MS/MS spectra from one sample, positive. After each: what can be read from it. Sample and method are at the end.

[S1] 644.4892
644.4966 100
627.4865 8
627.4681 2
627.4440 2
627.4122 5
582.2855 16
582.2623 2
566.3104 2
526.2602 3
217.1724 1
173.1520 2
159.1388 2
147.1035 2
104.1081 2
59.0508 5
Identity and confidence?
Losses from the precursor: NH3 to 627.4681. Fragments with one fitting formula: 159.1388 C9H19O2+, 104.1081 C5H14NO+. RT 1.3 min.

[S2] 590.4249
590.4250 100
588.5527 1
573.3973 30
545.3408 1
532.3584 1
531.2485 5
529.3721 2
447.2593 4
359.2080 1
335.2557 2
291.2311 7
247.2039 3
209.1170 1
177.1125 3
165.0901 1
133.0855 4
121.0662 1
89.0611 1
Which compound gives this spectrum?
Best ion formula, uncertain: C31H60NO9+. This spectrum alone may not be enough to confirm it. RT 1.5 min.

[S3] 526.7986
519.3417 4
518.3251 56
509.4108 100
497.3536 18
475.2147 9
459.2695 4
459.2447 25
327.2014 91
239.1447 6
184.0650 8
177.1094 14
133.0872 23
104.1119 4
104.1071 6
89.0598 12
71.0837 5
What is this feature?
Fragments with one fitting formula: 133.0872 C6H13O3+, 104.1071 C5H14NO+, 89.0598 C4H9O2+. RT 1.7 min.

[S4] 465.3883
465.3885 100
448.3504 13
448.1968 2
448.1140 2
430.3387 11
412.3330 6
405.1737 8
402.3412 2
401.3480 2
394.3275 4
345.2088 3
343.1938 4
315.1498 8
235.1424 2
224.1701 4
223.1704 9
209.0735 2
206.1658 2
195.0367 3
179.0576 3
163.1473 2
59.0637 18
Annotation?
Ion formula C24H53N2O6+; adduct and structure open. This ion alone may not settle the call. RT 1.8 min.

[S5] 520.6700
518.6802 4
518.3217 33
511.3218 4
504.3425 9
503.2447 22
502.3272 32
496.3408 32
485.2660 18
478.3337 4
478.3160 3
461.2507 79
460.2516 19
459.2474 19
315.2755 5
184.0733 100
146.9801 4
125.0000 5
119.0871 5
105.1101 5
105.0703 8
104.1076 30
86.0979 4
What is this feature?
Fragments with one fitting formula: 105.0703 C8H9+, 104.1076 C5H14NO+. RT 1.8 min.

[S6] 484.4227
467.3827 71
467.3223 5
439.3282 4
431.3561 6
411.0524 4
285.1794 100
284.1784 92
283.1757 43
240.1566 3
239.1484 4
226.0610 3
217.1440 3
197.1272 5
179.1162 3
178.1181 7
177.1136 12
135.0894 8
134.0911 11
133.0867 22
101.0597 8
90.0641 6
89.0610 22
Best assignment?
Fragments with one fitting formula: 133.0867 C6H13O3+, 89.0610 C4H9O2+. RT 2.2 min.

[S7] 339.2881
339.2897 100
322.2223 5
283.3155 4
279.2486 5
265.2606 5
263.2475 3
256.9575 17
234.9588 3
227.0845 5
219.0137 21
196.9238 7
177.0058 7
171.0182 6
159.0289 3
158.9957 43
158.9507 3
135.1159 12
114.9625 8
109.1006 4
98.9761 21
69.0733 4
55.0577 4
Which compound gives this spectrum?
Best ion formula, uncertain: C21H39O3+. Possibly formed in the source. RT 3.0 min.

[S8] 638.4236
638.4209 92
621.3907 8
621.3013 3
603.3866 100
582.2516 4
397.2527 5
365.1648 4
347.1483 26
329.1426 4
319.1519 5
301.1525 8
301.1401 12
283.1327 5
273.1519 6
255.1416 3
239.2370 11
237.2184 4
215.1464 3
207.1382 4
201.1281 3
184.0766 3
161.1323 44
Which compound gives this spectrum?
Losses from the precursor: H2O + NH3 to 603.3866. Fragments with one fitting formula: 161.1323 C12H17+. RT 3.6 min.

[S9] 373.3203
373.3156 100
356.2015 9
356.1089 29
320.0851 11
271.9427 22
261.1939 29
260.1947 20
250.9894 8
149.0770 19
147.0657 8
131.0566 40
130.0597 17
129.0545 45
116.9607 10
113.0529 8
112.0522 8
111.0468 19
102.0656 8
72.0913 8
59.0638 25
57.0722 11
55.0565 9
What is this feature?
Fragments with one fitting formula: 102.0656 C3H8N3O+. RT 4.3 min.

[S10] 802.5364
802.5358 100 C46H77NO8P+ precursor
782.5615 4
781.5527 7
780.5511 8
744.5509 58
743.4552 15
619.4681 13
220.1766 2
219.1736 4 C15H23O+
184.0733 13 C5H15NO4P+
Identity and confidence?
Tentatively the lipid PC 38:8 (C46H76NO8P, [M+H]+). Estimated probability 0.61. RT 6.0 min.

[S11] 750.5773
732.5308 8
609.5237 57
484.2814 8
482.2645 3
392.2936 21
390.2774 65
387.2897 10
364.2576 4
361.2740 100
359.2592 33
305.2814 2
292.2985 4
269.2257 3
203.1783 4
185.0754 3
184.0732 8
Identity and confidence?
Candidate ion formulas, none certain: C42H82NNaO6P+ (score 0.13, explains 92%). RT 6.9 min.

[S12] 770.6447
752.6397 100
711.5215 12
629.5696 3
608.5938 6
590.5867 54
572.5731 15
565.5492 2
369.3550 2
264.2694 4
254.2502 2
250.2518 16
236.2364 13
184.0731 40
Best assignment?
Losses from the precursor: H2O to 752.6397, C6H12O6 to 590.5867. RT 7.7 min.

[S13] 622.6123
622.6135 20 C40H80NO3+ precursor
604.6016 100 C40H78NO2+
586.5887 13
574.5893 3
282.2796 4
264.2685 25 C18H34N+
254.2479 3
250.2527 3
236.2372 26 C16H30N+
224.2370 3
What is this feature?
Tentatively the lipid Cer 40:1;O2 (C40H79NO3, [M+H]+). Estimated probability 0.56. RT 8.6 min.

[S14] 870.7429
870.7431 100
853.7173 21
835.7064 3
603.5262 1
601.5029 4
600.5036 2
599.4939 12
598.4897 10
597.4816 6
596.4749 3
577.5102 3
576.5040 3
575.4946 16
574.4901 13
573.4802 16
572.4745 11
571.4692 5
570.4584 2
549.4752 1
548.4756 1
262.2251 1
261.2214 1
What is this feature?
Best ion formula, uncertain: C55H98NO6+. The selected precursor is its M+2 isotope peak. Estimated probability 0.77. RT 9.9 min.

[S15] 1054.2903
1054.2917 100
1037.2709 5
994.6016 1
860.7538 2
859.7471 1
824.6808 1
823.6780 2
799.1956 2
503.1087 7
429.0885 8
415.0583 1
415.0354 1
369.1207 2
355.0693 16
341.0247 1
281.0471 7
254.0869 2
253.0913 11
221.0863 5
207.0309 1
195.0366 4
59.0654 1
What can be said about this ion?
Likely siloxane background ion. Estimated probability 0.95. RT 10.0 min.

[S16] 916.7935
916.8016 100 C57H106NO7+ precursor
899.8566 1
899.7686 6 C57H103O7+
898.8574 2
881.7554 1
856.7534 1
855.7412 1
625.5212 1
617.5117 1
615.5010 1
605.5486 30 C39H73O4+
603.5334 11 C39H71O4+
601.5169 7 C39H69O4+
599.5008 3
577.5165 1
575.5037 2 C37H67O4+
265.2541 1
59.0636 4
What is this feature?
Best ion formula, uncertain: C57H106NO7+. RT 10.3 min.

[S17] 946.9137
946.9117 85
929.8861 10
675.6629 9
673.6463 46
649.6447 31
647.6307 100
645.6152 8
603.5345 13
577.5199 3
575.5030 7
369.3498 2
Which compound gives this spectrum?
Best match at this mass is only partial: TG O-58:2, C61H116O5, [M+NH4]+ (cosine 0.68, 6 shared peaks). RT 11.9 min.

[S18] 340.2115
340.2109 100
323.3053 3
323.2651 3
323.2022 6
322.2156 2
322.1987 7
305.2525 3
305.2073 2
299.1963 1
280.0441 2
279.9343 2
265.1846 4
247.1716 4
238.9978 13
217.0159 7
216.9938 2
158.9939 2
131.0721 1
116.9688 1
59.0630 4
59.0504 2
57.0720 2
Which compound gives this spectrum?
Unknown. RT 14.7 min.

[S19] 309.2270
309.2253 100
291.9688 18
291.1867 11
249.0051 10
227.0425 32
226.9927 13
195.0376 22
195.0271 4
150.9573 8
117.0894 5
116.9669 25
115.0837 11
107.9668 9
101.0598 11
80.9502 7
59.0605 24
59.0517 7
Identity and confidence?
Best ion formula, uncertain: C15H33O6+. This spectrum alone may not be enough to confirm it. RT 16.4 min.

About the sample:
Species: Homo sapiens
Study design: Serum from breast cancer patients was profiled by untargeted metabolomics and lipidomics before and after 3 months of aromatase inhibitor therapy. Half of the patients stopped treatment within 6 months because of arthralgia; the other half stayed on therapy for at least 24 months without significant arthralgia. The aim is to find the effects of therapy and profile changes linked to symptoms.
Material: serum
Method: positive mode
Treatment: aromatase inhibitor therapy
Clinical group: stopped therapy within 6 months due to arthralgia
Time: 3 months
Dataset: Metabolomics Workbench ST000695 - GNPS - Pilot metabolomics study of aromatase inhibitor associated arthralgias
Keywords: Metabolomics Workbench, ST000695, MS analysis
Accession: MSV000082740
